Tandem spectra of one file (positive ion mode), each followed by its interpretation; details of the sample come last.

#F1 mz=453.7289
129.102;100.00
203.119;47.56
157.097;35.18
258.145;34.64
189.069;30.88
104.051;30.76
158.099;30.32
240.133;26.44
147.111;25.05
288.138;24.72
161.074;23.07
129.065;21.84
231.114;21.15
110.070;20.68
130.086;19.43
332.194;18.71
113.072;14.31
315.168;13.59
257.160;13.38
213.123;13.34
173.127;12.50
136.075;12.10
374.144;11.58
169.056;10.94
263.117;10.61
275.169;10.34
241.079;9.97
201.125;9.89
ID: Small ions: 147.111 C6H15N2O2+, 113.072 C5H9N2O+. RT = 183 s

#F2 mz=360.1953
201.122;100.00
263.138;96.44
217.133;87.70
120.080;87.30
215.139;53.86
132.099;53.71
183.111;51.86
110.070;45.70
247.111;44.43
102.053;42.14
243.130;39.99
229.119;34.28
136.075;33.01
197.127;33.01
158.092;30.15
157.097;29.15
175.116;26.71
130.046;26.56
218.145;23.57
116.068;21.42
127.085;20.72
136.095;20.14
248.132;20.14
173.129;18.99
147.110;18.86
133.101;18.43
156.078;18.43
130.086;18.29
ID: Small ions: 136.095 C5H14NO3+, 102.053 C4H8NO2+. RT = 181 s

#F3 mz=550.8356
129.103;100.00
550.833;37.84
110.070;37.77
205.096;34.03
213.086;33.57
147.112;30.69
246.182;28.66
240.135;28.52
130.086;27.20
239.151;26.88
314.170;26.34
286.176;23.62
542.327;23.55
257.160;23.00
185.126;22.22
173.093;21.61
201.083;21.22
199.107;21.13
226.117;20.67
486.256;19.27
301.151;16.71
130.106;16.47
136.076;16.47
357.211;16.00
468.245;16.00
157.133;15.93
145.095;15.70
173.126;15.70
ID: Small ions: 145.095 C6H13N2O2+. RT = 215 s

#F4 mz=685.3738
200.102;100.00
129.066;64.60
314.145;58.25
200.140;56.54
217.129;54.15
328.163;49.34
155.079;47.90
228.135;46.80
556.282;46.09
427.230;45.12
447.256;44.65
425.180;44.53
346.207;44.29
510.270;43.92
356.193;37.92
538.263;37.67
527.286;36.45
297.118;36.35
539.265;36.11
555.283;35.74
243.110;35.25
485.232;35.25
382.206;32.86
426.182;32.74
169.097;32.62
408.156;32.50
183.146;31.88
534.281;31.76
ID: Unknown. RT = 200 s

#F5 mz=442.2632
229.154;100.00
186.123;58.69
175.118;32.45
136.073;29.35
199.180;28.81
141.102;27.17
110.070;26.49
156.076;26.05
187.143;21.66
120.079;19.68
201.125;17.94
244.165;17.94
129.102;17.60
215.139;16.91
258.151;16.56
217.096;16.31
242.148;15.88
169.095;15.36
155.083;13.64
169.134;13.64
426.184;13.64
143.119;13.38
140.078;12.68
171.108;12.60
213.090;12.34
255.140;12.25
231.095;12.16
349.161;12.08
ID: Ion C20H36N5O6+, likely [M+H]+ of C20H35N5O6; structure open. This scan alone may not settle the call. RT = 192 s.
Candidates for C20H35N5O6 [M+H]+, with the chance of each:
9% CCC(C)C(NC(=O)C1CCCN1C(=O)C(NC(=O)C(N)CC(N)=O)C(C)C)C(=O)O (in silico)
6% CC(C)CC(NC(=O)C1CCCN1C(=O)C(NC(=O)C(N)CC(N)=O)C(C)C)C(=O)O (in silico)
85% not listed
Peak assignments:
110.070: C5H8N3+
141.102: C7H13N2O+
156.076: C6H10N3O2+
169.134: C9H17N2O+
175.118: C6H15N4O2+
186.123: C8H16N3O2+
187.143: C9H19N2O2+
199.180: C11H23N2O+
213.090: C14H13O2+
215.139: C10H19N2O3+
217.096: C12H13N2O2+
229.154: C11H21N2O3+
242.148: C11H20N3O3+
244.165: C11H22N3O3+

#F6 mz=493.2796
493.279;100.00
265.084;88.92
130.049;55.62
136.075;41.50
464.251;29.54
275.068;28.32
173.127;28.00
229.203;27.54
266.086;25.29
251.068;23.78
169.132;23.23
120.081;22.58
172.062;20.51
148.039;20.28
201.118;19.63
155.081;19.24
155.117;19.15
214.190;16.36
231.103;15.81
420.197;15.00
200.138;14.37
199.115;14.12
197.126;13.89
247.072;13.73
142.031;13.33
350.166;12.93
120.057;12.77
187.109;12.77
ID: Ion C28H37N4O4+, likely [M+H]+ of C28H36N4O4; structure open. This scan alone may not settle the call. RT = 204 s.
Candidates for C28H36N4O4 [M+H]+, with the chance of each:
22% O=C1C2c3cc(ccc3OC2c2ccc(O)cc2)C2CC(O)=NCCCN1CCCCNCCCN2
12% O=C1CC2NCCCNCCCCN(CCCN1)C(=O)C=Cc1ccc(O)c(c1)Oc1ccc2cc1
12% O=C1CC2NCCCNCCCCN(CCCN1)C(=O)C1c3c(cccc32)OC1c1ccc(O)cc1
54% not listed
Peak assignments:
130.049: C5H8NO3+
136.075: C8H10NO+
148.039: C8H6NO2+
155.081: C7H11N2O2+
155.117: C8H15N2O+
169.132: C9H17N2O+
173.127: C8H17N2O2+
187.109: C8H15N2O3+
197.126: C10H17N2O2+
200.138: C9H18N3O2+
214.190: C11H24N3O+
247.072: C12H11N2O4+
275.068: C18H11O3+
464.251: C27H34N3O4+
493.279: precursor

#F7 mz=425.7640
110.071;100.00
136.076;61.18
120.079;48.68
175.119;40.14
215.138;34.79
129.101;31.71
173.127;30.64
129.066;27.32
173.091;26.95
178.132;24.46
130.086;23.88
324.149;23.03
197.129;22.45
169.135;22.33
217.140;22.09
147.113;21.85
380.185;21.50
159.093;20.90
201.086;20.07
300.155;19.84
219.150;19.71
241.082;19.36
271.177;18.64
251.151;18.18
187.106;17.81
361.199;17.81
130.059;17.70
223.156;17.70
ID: Small ions: 136.076 C8H10NO+. Commonly read as 136.076 (tyrosine immonium), though other structures fit. RT = 208 s

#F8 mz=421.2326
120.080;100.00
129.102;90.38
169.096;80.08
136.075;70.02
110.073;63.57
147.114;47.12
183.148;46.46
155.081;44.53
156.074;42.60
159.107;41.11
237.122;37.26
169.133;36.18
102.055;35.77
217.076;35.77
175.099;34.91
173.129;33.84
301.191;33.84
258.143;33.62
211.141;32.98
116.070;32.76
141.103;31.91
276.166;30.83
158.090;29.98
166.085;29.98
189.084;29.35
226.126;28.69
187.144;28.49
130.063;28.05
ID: Small ions: 141.103 C7H13N2O+, 116.070 C5H10NO2+, 102.055 C4H8NO2+. RT = 204 s

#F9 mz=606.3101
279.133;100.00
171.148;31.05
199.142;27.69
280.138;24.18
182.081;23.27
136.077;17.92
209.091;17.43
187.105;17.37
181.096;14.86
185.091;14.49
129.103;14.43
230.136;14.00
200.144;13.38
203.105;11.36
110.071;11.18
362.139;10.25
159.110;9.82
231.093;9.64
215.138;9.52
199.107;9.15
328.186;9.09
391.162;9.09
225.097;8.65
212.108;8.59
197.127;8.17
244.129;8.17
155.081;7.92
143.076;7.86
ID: Ion C29H44N5O9+, likely [M+H]+ of C29H43N5O9; structure open. This scan alone may not settle the call. RT = 185 s.
Candidates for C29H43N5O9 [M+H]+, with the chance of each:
12% CC(C)C(N)C(=O)NC(C(=O)NC(CCC(=O)O)C(=O)N1CCCC1C(=O)NC(Cc1ccc(O)cc1)C(=O)O)C(C)C (in silico)
3% CC(C)CC(NC(=O)C(C)(C)N)C(=O)NC(CCC(=O)O)C(=O)N1CCCC1C(=O)NC(Cc1ccc(O)cc1)C(=O)O (in silico)
85% not listed
Peak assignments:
110.071: C5H8N3+
155.081: C7H11N2O2+
171.148: C9H19N2O+
181.096: C9H13N2O2+
182.081: C9H12NO3+
185.091: C8H13N2O3+
197.127: C10H17N2O2+
199.107: C9H15N2O3+
209.091: C10H13N2O3+
215.138: C10H19N2O3+
244.129: C10H18N3O4+
279.133: C14H19N2O4+
328.186: C15H26N3O5+
391.162: C18H23N4O6+

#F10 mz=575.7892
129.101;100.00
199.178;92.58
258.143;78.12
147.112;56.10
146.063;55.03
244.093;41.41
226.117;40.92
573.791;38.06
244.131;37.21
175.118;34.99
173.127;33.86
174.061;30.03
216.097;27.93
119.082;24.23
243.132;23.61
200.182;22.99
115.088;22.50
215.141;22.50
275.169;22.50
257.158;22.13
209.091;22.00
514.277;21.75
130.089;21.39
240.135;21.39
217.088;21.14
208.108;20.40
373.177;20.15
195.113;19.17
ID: Small ions: 147.112 C6H15N2O2+, 115.088 C5H11N2O+. RT = 189 s

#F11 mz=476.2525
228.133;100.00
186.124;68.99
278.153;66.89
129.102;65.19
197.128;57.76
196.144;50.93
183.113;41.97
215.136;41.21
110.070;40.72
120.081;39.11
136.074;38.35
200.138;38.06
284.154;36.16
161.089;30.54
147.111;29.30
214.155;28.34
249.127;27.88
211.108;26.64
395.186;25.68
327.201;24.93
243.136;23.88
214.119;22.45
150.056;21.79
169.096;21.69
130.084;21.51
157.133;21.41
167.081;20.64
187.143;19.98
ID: Small ions: 147.111 C6H15N2O2+. Tentative formulas, best first: C28H34N3O4+ (92% of fragment height). RT = 204 s

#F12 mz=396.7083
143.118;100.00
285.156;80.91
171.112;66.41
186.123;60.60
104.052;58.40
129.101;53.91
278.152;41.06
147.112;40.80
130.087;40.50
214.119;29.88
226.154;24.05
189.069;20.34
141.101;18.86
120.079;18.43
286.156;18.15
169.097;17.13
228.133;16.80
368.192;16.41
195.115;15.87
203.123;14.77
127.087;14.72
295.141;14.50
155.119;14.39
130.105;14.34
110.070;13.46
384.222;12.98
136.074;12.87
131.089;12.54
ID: Small ions: 147.112 C6H15N2O2+, 130.087 C6H12NO2+. RT = 212 s

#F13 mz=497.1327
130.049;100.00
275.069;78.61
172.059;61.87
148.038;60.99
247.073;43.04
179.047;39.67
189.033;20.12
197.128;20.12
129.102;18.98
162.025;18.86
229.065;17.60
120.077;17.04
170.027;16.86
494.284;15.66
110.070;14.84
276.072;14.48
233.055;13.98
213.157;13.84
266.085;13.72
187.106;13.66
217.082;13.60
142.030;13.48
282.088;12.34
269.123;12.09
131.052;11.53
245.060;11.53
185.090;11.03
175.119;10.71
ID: Ion formula probably C20H25N4O9S+. RT = 203 s.
Peak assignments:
110.070: C5H8N3+
130.049: C5H8NO3+
148.038: C8H6NO2+
170.027: C7H8NO2S+
172.059: C7H10NO4+
175.119: C6H15N4O2+
179.047: C5H11N2O3S+
187.106: C8H15N2O3+
197.128: C10H17N2O2+
217.082: C8H13N2O5+

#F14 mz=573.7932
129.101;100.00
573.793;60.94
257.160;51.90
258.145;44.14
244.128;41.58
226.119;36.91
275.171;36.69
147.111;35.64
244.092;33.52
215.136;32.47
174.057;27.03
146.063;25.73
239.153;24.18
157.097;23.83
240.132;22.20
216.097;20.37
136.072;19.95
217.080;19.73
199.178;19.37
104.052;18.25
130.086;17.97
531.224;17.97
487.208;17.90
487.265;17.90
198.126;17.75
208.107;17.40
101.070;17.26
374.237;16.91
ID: Small ions: 147.111 C6H15N2O2+, 101.070 C4H9N2O+. RT = 190 s

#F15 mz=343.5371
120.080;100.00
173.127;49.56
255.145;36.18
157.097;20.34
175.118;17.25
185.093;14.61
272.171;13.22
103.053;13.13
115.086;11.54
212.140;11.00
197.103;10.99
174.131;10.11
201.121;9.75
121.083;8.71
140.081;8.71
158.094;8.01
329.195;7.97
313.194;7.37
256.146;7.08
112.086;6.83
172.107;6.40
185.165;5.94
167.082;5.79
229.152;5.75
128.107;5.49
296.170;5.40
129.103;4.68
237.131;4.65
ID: Small ions: 128.107 C7H14NO+, 115.086 C5H11N2O+. RT = 211 s

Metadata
Source: Mus musculus
Instrument: maXis
Preparation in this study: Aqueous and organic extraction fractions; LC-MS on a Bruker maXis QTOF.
Extract: aqueous
Project: Mouse dataset
